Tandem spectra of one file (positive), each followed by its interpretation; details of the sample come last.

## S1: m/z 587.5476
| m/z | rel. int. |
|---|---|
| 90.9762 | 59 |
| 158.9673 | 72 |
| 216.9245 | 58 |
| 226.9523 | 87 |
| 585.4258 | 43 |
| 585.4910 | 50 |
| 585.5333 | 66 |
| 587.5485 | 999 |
Likely inorganic or metal-containing ion. Estimated probability 0.80. Retention time: 11.8 min.

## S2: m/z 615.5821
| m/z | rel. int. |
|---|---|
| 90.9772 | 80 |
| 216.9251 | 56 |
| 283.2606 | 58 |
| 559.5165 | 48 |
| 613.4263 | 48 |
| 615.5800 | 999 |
The ion is C38H76N2NaO2+. Another ion of the same compound would help confirm this. Retention time: 11.9 min.

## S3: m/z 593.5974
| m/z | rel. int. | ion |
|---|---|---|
| 282.2754 | 22 |  |
| 309.3270 | 233 | C20H41N2+ |
| 310.2642 | 30 |  |
| 310.3115 | 999 | C20H40NO+ |
| 311.3151 | 283 |  |
| 312.3215 | 23 |  |
| 327.3022 | 30 |  |
| 327.3397 | 215 | C20H43N2O+ |
| 328.3433 | 57 |  |
| 593.5942 | 66 | C38H77N2O2+ (precursor) |
[M+H]+ of C38H76N2O2; probably CCCCCCCCCCCCCCCCCC(=O)NCCNC(=O)CCCCCCCCCCCCCCCCC or a near isomer. Class: Fatty Acyls. Estimated probability 0.75. Retention time: 12.1 min.
Structure candidates for C38H76N2O2 [M+H]+, most likely first: CCCCCCCCCCCCCCCCCC(=O)NCCNC(=O)CCCCCCCCCCCCCCCCC 0.75; not listed 0.25

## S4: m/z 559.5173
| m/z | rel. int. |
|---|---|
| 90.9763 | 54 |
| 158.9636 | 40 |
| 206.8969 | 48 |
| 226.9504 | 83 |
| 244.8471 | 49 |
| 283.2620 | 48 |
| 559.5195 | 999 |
Likely inorganic or metal-containing ion. Estimated probability 0.80. Retention time: 12.1 min.

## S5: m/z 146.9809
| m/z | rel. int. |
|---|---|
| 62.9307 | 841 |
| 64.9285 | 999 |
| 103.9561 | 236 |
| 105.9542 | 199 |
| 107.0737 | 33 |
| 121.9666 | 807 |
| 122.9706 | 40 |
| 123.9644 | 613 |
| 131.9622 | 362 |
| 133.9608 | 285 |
Likely inorganic or metal-containing ion. Estimated probability 0.80. Retention time: 12.1 min.

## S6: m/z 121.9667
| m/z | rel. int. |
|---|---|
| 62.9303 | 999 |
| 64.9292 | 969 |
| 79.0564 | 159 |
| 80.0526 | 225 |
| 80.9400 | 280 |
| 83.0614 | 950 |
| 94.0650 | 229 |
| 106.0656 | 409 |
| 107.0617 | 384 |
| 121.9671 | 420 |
Likely inorganic or metal-containing ion. Estimated probability 0.80. Retention time: 12.1 min.

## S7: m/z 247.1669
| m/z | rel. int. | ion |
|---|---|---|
| 83.0614 | 23 |  |
| 107.0609 | 61 | C6H7N2+ |
| 124.0874 | 999 | C6H10N3+ |
| 125.0907 | 78 |  |
| 148.0869 | 254 | C8H10N3+ (C4H9N3 lost) |
| 149.0907 | 33 |  |
| 162.9944 | 25 |  |
| 165.1156 | 106 |  |
| 166.1161 | 24 |  |
| 189.1152 | 48 | C10H13N4+ (C2H6N2 lost) |
Tentative composition C12H19N6+. Estimated probability 0.74. Retention time: 12.2 min.

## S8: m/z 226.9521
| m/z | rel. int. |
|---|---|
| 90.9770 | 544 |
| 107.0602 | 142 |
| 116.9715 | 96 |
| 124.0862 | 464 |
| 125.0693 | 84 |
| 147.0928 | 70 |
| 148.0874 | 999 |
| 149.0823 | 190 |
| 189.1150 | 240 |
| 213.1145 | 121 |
Likely inorganic or metal-containing ion. A better scan would help confirm this. Estimated probability 0.78. Retention time: 12.2 min.

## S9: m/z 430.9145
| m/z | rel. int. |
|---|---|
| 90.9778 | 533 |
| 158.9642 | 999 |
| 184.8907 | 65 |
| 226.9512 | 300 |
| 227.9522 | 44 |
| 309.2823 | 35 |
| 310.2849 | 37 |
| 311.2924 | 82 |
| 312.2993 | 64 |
Reads as salt cluster ion (C6H6O12Na7+). Estimated probability 0.84. Retention time: 12.2 min.

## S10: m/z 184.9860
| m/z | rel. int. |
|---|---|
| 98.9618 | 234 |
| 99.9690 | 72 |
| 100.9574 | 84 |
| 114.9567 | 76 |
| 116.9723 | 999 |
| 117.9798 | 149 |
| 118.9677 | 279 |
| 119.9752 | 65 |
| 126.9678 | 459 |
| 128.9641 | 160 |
Likely inorganic or metal-containing ion. Estimated probability 0.80. Retention time: 12.2 min.

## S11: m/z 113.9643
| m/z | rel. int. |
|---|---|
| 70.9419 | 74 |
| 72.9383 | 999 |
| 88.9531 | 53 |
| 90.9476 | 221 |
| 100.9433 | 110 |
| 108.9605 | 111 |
Reads as iron adduct ion (FeC2H4NO+). Estimated probability 0.97. Retention time: 12.3 min.

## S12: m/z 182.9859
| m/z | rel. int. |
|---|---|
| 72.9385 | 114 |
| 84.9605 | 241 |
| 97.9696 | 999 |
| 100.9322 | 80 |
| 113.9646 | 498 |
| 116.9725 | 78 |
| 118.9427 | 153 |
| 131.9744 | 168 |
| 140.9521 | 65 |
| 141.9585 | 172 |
Likely inorganic or metal-containing ion. Estimated probability 0.80. Retention time: 12.4 min.

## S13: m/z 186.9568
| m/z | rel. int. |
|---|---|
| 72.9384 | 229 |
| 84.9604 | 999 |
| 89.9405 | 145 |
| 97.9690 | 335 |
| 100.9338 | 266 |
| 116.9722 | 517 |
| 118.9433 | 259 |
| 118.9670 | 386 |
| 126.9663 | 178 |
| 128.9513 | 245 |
Likely inorganic or metal-containing ion. Estimated probability 0.80. Retention time: 12.4 min.

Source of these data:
Species: Acinonyx jubatus
Mass spectrometer: maXis
Method: C18 UHPLC, maXis Q-TOF, positive mode
Treatment: beef-only diet
Material: feces
Extract: 50% methanol
Title: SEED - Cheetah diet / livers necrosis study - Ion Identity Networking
